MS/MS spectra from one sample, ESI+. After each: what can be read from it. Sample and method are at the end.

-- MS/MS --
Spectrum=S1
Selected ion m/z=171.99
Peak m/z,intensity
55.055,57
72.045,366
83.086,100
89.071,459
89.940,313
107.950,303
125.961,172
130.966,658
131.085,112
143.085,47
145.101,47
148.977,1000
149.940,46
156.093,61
Reads as inorganic or metal-containing ion. Estimated probability 0.80. Retention 2.8 min.

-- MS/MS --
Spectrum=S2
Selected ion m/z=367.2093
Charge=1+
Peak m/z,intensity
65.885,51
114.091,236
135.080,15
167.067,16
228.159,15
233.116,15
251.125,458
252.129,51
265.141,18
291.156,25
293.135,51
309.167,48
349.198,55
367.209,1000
Low-mass fragments fit 114.091 C6H12NO+. Retention 2.8 min.

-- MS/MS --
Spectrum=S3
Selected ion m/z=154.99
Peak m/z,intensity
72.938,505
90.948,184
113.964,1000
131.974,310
Reads as inorganic or metal-containing ion. Estimated probability 0.80. Retention 2.8 min.

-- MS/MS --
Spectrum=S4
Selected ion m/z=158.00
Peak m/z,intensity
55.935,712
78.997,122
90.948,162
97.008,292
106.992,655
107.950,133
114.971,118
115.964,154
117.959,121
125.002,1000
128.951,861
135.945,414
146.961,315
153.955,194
Reads as inorganic or metal-containing ion. Estimated probability 0.80. Retention 2.8 min.

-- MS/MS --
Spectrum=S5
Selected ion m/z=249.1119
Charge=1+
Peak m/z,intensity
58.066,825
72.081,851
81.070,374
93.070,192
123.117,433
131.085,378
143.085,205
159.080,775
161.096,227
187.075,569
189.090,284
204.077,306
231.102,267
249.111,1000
Low-mass fragments fit 131.085 C10H11+, 123.117 C9H15+, 93.070 C7H9+, 81.070 C6H9+, 72.081 C4H10N+, 58.066 C3H8N+. Retention 2.8 min.

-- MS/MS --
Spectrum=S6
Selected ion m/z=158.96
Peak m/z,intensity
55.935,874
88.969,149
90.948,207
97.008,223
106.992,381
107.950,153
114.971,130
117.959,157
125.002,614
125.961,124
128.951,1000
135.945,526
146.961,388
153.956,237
Reads as inorganic or metal-containing ion. Estimated probability 0.80. Retention 2.8 min.

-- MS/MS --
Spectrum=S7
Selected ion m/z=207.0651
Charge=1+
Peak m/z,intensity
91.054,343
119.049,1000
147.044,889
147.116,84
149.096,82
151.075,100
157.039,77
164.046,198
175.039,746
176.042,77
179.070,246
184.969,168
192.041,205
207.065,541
Low-mass fragments fit 91.054 C7H7+. Retention 2.8 min.

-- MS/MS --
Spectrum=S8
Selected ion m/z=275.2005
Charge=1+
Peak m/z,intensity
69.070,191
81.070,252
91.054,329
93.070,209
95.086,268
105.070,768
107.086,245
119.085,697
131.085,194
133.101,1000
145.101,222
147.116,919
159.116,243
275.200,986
Low-mass fragments fit 131.085 C10H11+, 119.085 C9H11+, 107.086 C8H11+, 105.070 C8H9+, 95.086 C7H11+, 93.070 C7H9+, 91.054 C7H7+, 81.070 C6H9+, 69.070 C5H9+. Retention 2.8 min.

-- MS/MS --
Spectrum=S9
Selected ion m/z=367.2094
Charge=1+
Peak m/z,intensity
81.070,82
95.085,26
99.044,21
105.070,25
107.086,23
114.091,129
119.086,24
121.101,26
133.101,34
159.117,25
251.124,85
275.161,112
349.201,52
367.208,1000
Low-mass fragments fit 159.117 C12H15+, 119.086 C9H11+, 114.091 C6H12NO+, 107.086 C8H11+, 105.070 C8H9+, 99.044 C5H7O2+, 95.085 C7H11+, 81.070 C6H9+. Retention 2.8 min.

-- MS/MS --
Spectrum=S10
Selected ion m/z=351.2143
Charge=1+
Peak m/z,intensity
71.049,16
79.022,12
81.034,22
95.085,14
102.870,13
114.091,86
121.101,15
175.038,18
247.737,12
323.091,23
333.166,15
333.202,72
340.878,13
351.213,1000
Low-mass fragments fit 114.091 C6H12NO+, 95.085 C7H11+, 81.034 C5H5O+, 71.049 C4H7O+. Retention 2.8 min.

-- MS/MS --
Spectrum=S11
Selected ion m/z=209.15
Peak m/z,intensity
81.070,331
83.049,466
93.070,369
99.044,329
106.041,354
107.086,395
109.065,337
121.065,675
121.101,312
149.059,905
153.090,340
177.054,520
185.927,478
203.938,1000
Unassigned. Retention 2.8 min.

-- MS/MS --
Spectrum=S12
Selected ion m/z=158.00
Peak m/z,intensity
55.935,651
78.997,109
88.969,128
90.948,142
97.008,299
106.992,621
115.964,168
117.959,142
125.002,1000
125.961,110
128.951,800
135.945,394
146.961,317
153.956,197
Reads as inorganic or metal-containing ion. Estimated probability 0.80. Retention 2.8 min.

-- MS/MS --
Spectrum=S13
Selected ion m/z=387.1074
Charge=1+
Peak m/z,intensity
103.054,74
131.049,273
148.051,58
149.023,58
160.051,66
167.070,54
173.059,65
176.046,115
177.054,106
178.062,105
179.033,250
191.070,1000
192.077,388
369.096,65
Low-mass fragments fit 131.049 C9H7O+, 103.054 C8H7+. Retention 2.8 min.

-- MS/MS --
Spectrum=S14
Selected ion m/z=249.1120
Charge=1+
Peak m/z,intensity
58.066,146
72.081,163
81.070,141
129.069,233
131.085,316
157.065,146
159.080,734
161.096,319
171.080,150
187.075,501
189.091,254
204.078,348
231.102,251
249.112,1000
Low-mass fragments fit 161.096 C11H13O+, 157.065 C11H9O+, 131.085 C10H11+, 81.070 C6H9+, 72.081 C4H10N+, 58.066 C3H8N+. Retention 2.8 min.

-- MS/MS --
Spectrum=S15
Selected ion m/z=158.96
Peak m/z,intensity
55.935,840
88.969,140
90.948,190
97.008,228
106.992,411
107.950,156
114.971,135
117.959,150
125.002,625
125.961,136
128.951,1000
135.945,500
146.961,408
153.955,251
Reads as inorganic or metal-containing ion. Estimated probability 0.80. Retention 2.8 min.

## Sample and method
Organism: Euphorbiaceae
Instrument: Q-Exactive Plus
Preparation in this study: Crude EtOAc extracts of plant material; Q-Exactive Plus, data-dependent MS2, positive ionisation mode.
Sample metadata: setting: New Caledonia; material: plant crude extract; method: Q-Exactive Plus, ddMS2, positive mode; extract: ethyl acetate
Data set: New Caledonian Euphorbiaceae part1
